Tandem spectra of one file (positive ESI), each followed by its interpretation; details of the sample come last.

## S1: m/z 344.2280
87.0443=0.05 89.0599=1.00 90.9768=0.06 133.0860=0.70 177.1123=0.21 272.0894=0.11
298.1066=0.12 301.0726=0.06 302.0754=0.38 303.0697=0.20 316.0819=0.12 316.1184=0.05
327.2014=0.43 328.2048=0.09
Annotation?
Best ion formula, uncertain: C14H34NO8+. The call may need more than this one scan. Retention 17 s.
Ranked candidates for C14H30O8 [M+NH4]+: heptaethylene glycol, OCCOCCOCCOCCOCCOCCOCCO: 0.51; something else: 0.49

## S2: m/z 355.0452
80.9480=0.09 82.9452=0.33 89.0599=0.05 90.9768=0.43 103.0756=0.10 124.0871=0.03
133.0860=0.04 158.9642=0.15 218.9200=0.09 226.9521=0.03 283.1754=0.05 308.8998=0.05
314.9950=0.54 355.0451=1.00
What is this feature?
Best ion formula, uncertain: C13H16N4O2PS2+. Retention 18 s.

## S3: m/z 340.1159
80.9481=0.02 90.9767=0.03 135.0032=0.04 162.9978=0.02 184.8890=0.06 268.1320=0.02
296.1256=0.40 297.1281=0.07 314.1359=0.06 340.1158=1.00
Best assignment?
Likely formula C17H19NO5 ([M+Na]+, ion C17H19NNaO5+). Another ion of the same compound would help confirm this. Retention 18 s.

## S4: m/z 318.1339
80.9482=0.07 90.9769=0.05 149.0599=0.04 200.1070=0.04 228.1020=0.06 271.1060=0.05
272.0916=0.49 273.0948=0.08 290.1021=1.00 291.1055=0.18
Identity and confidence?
Assigned ions: 290.1021 C15H16NO5+, 272.0916 C15H14NO4+, 228.1020 C14H14NO2+. Likely formula C17H19NO5 ([M+H]+, ion C17H20NO5+). Retention 18 s.

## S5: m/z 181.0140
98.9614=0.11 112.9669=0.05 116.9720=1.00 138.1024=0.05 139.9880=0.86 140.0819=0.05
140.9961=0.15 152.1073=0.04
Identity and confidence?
Likely inorganic or metal-containing ion. Retention 19 s.

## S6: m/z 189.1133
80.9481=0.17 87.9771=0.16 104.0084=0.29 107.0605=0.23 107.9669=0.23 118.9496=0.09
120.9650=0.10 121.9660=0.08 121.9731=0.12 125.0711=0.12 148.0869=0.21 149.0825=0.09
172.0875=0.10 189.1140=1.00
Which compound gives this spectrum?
Best ion formula, uncertain: C10H13N4+. Retention 19 s.

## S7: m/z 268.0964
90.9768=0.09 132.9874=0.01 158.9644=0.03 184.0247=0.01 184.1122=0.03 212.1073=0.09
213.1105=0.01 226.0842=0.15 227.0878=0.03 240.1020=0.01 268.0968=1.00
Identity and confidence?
Ion formula C16H14NO3+; adduct and structure open. This scan alone may not settle the call. Retention 20 s.

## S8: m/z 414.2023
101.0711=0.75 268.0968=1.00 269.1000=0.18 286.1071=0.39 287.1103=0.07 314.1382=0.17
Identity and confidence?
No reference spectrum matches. Ranked ion formulas (unconfirmed): C22H28N3O5+ 0.54. Top candidate: [M+H]+ of C22H27N3O5. Retention 21 s.

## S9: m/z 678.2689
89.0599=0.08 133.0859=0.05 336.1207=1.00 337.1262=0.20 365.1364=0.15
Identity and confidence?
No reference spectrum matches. Ranked ion formulas (unconfirmed): C40H40NO9+ 0.12. Retention 22 s.

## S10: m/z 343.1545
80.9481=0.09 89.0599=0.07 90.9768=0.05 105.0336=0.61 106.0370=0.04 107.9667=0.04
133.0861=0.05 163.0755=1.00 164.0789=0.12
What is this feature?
[M+H]+ of C20H22O5; probably Di(propylene glycol) dibenzoate, CC(COCC(C)OC(=O)c1ccccc1)OC(=O)c1ccccc1 or a near isomer. Retention 22 s.
Ranked candidates for C20H22O5 [M+H]+: Di(propylene glycol) dibenzoate, CC(COCC(C)OC(=O)c1ccccc1)OC(=O)c1ccccc1: 0.30; 2-(2-benzoyloxypropoxy)propyl benzoate, CC(COC(=O)c1ccccc1)OCC(C)OC(=O)c1ccccc1: 0.11; 3-(3-benzoyloxypropoxy)propyl benzoate, O=C(OCCCOCCCOC(=O)c1ccccc1)c1ccccc1: 0.10; 2-(1-benzoyloxypropan-2-yloxy)propyl benzoate, CC(COC(=O)c1ccccc1)OC(C)COC(=O)c1ccccc1: 0.09; something else: 0.40

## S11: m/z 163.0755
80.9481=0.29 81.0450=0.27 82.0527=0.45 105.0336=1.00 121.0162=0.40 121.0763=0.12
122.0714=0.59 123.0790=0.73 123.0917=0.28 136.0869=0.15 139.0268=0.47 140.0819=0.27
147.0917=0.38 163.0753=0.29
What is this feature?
Best ion formula, uncertain: C10H11O2+. May be an in-source fragment. Retention 22 s.

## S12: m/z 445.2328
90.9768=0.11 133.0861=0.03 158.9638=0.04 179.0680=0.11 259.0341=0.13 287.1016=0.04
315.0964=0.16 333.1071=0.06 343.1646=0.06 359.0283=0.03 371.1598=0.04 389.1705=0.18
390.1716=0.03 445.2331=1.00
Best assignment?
Fragment formulas: 389.1705 C16H31NaO7P+, 343.1646 C15H29NaO5P+, 333.1071 C12H23NaO7P+, 315.0964 C12H21NaO6P+, 259.0341 C8H13NaO6P+, 179.0680 C8H12NaO3+. Tentatively dibutyl 2-dibutoxyphosphorylbutanedioate, CCCCOC(=O)CC(C(=O)OCCCC)P(=O)(OCCCC)OCCCC (C20H39O7P, [M+Na]+). Retention 24 s.
Ranked candidates for C20H39O7P [M+Na]+: dibutyl 2-dibutoxyphosphorylbutanedioate, CCCCOC(=O)CC(C(=O)OCCCC)P(=O)(OCCCC)OCCCC: 0.51; CC(C)COC(=O)CC(C(=O)OCC(C)C)P(=O)(OCC(C)C)OCC(C)C (in silico): 0.06; something else: 0.43

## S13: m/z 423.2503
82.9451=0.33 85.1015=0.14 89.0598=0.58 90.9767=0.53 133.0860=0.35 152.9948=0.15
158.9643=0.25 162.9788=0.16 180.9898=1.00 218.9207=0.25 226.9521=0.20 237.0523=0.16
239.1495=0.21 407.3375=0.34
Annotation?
Fragment formulas: 180.9898 C4H6O6P+, 133.0860 C6H13O3+, 89.0598 C4H9O2+. Likely formula C20H39O7P ([M+H]+, ion C20H40O7P+). Retention 25 s.
Ranked candidates for C20H39O7P [M+H]+: dibutyl 2-dibutoxyphosphorylbutanedioate, CCCCOC(=O)CC(C(=O)OCCCC)P(=O)(OCCCC)OCCCC: 0.53; something else: 0.47

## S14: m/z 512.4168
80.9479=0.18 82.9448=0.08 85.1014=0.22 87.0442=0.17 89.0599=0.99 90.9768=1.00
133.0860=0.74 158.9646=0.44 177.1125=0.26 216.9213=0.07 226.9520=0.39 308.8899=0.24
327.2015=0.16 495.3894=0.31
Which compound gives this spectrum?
Fragments: 495.3894 C26H55O8+, 177.1125 C8H17O4+, 133.0860 C6H13O3+, 89.0599 C4H9O2+, 87.0442 C4H7O2+, 85.1014 C6H13+. Best ion formula, uncertain: C26H58NO8+. Retention 26 s.
Ranked candidates for C26H54O8 [M+NH4]+: Dodecylheptaglycol, CCCCCCCCCCCCOCCOCCOCCOCCOCCOCCOCCO: 0.38; something else: 0.62

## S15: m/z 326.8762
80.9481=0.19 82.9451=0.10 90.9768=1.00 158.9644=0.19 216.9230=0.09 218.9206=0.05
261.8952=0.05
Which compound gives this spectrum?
Likely inorganic or metal-containing ion. Retention 27 s.

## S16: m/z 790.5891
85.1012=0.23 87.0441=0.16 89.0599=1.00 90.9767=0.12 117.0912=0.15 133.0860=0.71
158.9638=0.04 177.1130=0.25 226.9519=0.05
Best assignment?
Main product ions: 177.1130 C8H17O4+, 133.0860 C6H13O3+, 89.0599 C4H9O2+. Likely formula C39H80O14 ([M+NH4]+, ion C39H84NO14+). Retention 28 s.
Ranked candidates for C39H80O14 [M+NH4]+: CCCCCCCCCCCCCOCCOCCOCCOCCOCCOCCOCCOCCOCCOCCOCCOCCOCCO: 0.45; CC(C)CCCCCCCCCCOCCOCCOCCOCCOCCOCCOCCOCCOCCOCCOCCOCCOCCO: 0.05; something else: 0.50

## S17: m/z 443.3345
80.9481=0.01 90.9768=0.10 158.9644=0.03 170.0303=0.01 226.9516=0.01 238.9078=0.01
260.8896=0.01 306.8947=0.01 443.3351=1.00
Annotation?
Ion formula C23H48NaO6+; adduct and structure open. Another ion of the same compound would help confirm this. Retention 30 s.

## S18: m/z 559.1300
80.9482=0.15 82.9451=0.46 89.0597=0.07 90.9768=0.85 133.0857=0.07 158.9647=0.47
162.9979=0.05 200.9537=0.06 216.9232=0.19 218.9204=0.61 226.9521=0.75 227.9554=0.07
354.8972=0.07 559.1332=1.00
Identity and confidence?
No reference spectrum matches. No formula scored well. Retention 31 s.

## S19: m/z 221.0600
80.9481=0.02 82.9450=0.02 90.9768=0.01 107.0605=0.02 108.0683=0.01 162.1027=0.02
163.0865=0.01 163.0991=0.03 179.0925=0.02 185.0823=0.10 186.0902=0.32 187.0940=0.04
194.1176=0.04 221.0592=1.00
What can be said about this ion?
Best ion formula, uncertain: C10H10ClN4+. The call may need more than this one scan. Retention 32 s.

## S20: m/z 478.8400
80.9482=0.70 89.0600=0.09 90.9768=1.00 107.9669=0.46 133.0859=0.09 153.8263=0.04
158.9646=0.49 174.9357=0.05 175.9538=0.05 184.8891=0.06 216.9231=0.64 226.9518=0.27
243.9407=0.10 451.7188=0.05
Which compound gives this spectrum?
Likely inorganic or metal-containing ion. Retention 33 s.

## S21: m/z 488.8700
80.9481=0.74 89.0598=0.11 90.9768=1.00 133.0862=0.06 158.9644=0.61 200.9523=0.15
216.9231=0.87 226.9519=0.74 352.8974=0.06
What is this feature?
Likely inorganic or metal-containing ion. Retention 34 s.

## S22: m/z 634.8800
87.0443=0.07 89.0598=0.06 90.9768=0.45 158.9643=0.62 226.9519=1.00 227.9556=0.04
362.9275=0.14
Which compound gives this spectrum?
Likely inorganic or metal-containing ion. Retention 34 s.

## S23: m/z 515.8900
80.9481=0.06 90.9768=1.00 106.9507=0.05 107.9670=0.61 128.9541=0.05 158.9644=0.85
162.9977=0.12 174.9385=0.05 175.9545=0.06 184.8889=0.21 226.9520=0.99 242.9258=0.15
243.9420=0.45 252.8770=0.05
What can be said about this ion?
Likely inorganic or metal-containing ion. Retention 35 s.

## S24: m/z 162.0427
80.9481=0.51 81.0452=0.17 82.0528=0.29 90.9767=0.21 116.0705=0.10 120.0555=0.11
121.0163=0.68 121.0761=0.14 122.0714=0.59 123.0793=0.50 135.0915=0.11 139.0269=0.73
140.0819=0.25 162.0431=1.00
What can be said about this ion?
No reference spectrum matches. No formula scored well. Retention 37 s.

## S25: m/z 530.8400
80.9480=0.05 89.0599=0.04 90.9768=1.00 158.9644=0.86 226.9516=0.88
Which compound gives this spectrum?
Likely salt cluster ion: C5H9O12Cl2Na7K+. Retention 37 s.

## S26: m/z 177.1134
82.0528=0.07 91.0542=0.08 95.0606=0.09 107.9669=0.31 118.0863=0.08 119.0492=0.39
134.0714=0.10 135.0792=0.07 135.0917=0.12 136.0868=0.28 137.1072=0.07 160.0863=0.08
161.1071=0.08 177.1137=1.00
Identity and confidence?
Main product ions: 136.0868 C7H10N3+, 135.0917 C8H11N2+, 134.0714 C7H8N3+. Ion formula C9H13N4+; adduct and structure open. Retention 38 s.

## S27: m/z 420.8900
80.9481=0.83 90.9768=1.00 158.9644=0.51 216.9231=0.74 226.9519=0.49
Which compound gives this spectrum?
Likely inorganic or metal-containing ion. Retention 38 s.

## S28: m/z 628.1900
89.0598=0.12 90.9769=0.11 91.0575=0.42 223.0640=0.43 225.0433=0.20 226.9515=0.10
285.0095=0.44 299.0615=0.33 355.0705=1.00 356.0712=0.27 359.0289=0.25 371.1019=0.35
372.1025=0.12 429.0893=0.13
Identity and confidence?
Likely siloxane background ion. Retention 39 s.

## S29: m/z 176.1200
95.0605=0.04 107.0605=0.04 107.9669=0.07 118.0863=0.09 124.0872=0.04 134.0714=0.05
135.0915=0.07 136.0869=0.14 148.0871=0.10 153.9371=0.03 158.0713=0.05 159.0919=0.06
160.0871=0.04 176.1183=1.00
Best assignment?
Best ion formula, uncertain: C10H14N3+. Retention 39 s.

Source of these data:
MS platform: Q Exactive
Sample: run type: blank
Data set: ONR RatStudy
